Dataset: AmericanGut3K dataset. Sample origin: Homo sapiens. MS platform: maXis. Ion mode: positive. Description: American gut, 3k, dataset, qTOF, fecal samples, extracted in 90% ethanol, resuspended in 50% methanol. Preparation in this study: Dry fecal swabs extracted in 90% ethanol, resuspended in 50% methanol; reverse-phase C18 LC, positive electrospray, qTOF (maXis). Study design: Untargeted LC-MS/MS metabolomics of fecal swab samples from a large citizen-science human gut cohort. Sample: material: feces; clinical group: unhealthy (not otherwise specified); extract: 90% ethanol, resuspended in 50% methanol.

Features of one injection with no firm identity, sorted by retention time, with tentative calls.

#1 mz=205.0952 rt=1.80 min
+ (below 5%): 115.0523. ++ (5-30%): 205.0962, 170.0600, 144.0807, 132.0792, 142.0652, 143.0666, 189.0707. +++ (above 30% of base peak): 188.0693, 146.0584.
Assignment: Precursor loses NH3 to 188.0693. Small ions: 144.0807 C10H10N+. No formula scored well. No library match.

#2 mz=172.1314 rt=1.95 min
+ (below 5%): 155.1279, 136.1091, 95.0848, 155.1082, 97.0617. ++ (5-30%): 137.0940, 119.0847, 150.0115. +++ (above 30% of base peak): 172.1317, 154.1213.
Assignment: C9H18NO2+; most likely C9H17NO2 as [M+H]+. No structure assigned. Estimated probability 0.87.
Peak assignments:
  95.0848 C7H11+ (loss of C2H7NO2)
  119.0847 C9H11+ (loss of 2 H2O + NH3)
  154.1213 C9H16NO+ (loss of H2O)
  172.1317 C9H18NO2+ precursor

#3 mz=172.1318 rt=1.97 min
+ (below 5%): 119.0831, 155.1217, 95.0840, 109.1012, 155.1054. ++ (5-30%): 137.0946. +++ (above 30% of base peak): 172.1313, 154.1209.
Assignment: Precursor loses H2O to 154.1209, H2O + NH3 to 137.0946. No formula scored well. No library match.

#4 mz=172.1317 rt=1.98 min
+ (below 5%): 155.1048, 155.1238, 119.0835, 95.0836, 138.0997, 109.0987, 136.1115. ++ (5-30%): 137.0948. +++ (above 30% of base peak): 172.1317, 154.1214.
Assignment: Likely gabapentin, NCC1(CC(=O)O)CCCCC1 (C9H17NO2, [M+H]+). Estimated probability 0.88.
Peak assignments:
  137.0948 C9H13O+ (loss of H2O + NH3)
  154.1214 C9H16NO+ (loss of H2O)
  172.1317 C9H18NO2+ precursor
Chance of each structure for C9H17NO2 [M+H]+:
  gabapentin, NCC1(CC(=O)O)CCCCC1: 88%
  not listed: 12%

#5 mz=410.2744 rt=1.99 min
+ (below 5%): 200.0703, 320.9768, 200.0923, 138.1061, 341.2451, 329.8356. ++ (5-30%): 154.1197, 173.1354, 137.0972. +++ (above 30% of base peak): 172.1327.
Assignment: Tentative formulas, best first: C19H40NO8+, score 0.11. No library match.

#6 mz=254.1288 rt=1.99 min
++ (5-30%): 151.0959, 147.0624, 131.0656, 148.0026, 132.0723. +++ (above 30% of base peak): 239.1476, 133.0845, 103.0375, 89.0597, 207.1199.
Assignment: No formula scored well. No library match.

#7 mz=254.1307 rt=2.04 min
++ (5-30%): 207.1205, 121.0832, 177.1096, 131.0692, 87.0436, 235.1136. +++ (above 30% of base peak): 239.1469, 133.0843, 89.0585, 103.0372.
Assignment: No formula scored well. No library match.

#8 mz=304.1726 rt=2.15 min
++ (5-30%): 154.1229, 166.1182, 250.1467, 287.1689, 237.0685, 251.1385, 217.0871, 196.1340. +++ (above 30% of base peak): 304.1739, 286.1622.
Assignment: Precursor loses H2O to 286.1622. Small ions: 154.1229 C9H16NO+. No formula scored well. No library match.

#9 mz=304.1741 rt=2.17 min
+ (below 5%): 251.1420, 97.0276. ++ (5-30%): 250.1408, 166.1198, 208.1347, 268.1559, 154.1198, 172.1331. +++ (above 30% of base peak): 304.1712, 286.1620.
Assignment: Precursor loses H2O to 286.1620, 3 H2O to 250.1408. No formula scored well. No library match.

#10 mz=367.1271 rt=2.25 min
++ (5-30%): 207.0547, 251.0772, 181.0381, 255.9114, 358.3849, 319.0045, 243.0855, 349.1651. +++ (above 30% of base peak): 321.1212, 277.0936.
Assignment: Ion formula probably C20H19N2O5+. This scan alone may not settle the call. Estimated probability 0.77.
Peak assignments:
  207.0547 C13H7N2O+
  251.0772 C12H13NO5+•
  277.0936 C14H15NO5+•
  321.1212 C19H17N2O3+ (loss of CH2O2)

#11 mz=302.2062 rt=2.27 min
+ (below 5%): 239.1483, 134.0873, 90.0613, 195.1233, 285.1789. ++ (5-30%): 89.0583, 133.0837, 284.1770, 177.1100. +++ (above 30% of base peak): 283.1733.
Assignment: Probably not a sample metabolite as such: magnesium adduct ion, MgC16H31O2Na+. Estimated probability 0.53.

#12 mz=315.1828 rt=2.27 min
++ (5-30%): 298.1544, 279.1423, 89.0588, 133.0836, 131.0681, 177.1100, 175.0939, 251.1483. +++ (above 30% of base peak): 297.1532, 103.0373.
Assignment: Probably not a sample metabolite as such: magnesium adduct ion, MgC15H31O3S+. Estimated probability 0.50.

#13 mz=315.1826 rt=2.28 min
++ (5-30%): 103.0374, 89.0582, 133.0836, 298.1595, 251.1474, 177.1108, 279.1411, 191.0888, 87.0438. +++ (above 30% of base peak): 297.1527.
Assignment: Probably not a sample metabolite as such: magnesium adduct ion, MgC15H31O3S+. Estimated probability 0.50.

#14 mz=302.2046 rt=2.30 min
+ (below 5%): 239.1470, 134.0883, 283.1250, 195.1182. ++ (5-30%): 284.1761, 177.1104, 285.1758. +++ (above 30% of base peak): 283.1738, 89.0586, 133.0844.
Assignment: Probably not a sample metabolite as such: magnesium adduct ion, MgC16H31O2Na+. Estimated probability 0.53.

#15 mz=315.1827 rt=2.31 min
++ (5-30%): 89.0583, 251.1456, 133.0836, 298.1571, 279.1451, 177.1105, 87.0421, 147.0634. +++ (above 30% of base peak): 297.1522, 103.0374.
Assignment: Probably not a sample metabolite as such: magnesium adduct ion, MgC15H31O3S+. Estimated probability 0.50.
